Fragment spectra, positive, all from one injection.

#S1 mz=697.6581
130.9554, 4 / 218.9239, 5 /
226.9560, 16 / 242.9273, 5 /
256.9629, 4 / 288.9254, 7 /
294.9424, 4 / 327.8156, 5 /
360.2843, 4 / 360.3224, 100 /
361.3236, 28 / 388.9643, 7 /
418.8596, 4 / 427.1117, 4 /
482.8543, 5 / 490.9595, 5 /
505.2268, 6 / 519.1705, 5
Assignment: Best ion formula, uncertain: C44H86N2NaO2+. This scan alone may not settle the call. RT = 6.2 min.
Fragment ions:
360.3224 C22H43NNaO+

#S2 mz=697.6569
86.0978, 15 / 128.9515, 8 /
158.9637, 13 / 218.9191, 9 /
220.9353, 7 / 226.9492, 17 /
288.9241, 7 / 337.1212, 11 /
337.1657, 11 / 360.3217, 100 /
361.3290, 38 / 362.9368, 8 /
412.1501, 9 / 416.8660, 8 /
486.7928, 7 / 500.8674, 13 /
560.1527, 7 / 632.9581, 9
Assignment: The ion is C44H86N2NaO2+. This scan alone may not settle the call. RT = 6.2 min

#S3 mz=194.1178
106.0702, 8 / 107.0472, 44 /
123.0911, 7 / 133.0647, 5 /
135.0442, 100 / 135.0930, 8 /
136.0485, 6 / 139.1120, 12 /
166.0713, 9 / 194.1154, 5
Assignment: The ion is C11H16NO2+. This scan alone may not settle the call. RT = 6.2 min.
Fragment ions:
194.1154 precursor
139.1120 C9H15O+ loss of C2HNO
135.0442 C8H7O2+ loss of C3H9N
133.0647 C9H9O+ loss of C2H7NO
Ranked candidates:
(4-carboxyphenyl)methyl-trimethylazanium, C[N+](C)(C)Cc1ccc(C(=O)O)cc1 as [M]+ (0.13)
2-phenyl-2-(trimethylazaniumyl)acetate, C[N+](C)(C)C(C(=O)[O-])c1ccccc1 as [M+H]+ (0.03)
C[N+](C)(C)CC(=O)c1ccc(O)cc1 as [M]+ (in silico) (0.03)
something else (0.81)

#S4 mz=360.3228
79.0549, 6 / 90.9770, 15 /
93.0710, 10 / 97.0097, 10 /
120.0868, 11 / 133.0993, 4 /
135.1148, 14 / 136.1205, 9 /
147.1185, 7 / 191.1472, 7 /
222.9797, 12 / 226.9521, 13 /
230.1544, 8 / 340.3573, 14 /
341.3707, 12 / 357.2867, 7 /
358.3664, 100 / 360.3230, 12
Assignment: The ion is C22H43NNaO+. Another ion of the same compound would help confirm this. Some main peaks are unassigned, so the spectrum may be mixed. RT = 6.2 min

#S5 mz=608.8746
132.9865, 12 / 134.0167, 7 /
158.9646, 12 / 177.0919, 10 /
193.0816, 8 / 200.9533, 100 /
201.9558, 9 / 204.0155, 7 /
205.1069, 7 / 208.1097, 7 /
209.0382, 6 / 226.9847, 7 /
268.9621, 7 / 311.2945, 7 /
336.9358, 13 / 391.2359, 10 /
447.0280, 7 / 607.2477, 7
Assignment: Reads as inorganic or metal-containing ion. This scan alone may not settle the call. RT = 6.4 min

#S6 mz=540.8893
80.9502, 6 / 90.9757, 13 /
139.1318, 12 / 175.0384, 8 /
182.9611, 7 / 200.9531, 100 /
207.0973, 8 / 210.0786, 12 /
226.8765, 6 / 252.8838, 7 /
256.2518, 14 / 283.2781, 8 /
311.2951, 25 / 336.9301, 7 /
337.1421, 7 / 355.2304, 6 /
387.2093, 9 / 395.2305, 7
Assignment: Reads as inorganic or metal-containing ion. This scan alone may not settle the call. RT = 6.4 min

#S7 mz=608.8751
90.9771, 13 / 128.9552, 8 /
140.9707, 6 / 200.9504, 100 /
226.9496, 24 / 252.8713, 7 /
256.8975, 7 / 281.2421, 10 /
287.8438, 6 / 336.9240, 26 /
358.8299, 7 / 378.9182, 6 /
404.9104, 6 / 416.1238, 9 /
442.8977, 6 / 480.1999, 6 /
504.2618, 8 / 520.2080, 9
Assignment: Reads as inorganic or metal-containing ion. RT = 6.4 min

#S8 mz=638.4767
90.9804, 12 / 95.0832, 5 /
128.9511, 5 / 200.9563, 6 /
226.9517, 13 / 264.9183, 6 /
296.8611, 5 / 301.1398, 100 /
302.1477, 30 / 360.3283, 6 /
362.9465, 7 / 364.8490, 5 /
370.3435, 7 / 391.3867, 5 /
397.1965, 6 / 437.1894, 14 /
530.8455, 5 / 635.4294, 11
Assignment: Tentatively the lipid PA 30:0 (C33H65O8P, [M+NH4]+). RT = 6.5 min.
Fragment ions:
397.1965 C17H34O8P+
301.1398 C11H26O7P+

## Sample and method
MS platform: maXis
Sample metadata: run type: medium control; method: polar C18 reverse phase, positive ESI, maXis Q-ToF; strain: Bacteroides fragilis CL03T12C07; medium: reinforced clostridial medium with bile salts; time: 72 h anaerobic incubation; extract: methanol
Study: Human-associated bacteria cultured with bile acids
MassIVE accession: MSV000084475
